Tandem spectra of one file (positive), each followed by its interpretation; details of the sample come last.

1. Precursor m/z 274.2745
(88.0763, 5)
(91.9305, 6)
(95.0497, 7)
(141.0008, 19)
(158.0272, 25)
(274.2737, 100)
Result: Ion formula C16H36NO2+; adduct and structure open. A better scan would help confirm this. Elutes at 91 s.

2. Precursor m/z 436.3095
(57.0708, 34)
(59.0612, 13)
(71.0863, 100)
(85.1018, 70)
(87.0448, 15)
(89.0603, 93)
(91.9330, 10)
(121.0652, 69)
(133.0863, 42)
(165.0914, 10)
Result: Fragments with one fitting formula: 89.0603 C4H9O2+, 87.0448 C4H7O2+, 85.1018 C6H13+, 71.0863 C5H11+, 59.0612 C2H7N2+, 57.0708 C4H9+. Tentative formulas, best first: C22H46NO5S+ 0.47. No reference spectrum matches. Elutes at 178 s.

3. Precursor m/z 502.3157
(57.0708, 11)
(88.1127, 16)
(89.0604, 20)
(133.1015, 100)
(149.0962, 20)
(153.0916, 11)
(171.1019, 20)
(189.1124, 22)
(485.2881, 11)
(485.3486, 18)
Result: [M+NH4]+ of C29H40O6, probably CCCc1ccc(C2OC(C(O)CO)C3OC(c4ccc(CCC)cc4)OC(CCC)C3O2)cc1. Likely class: Benzene and substituted derivatives. Elutes at 217 s.
Assigned peaks: m/z 57.0708 C4H9+; m/z 133.1015 C10H13+; m/z 149.0962 C10H13O+; m/z 153.0916 C9H13O2+; m/z 171.1019 C9H15O3+; m/z 189.1124 C9H17O4+; m/z 485.2881 C29H41O6+ (loss of NH3)
Candidates for C29H40O6 [M+NH4]+, with the chance of each: CCCc1ccc(C2OC(C(O)CO)C3OC(c4ccc(CCC)cc4)OC(CCC)C3O2)cc1 (0.77); not listed (0.23)

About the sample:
Sample origin: Homo sapiens
Mass spectrometer: Q-Exactive
Preparation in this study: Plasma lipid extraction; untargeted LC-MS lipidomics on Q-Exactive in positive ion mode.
Material: plasma
Method: positive mode LC-MS, Q-Exactive
Clinical group: early-stage lung cancer
Study: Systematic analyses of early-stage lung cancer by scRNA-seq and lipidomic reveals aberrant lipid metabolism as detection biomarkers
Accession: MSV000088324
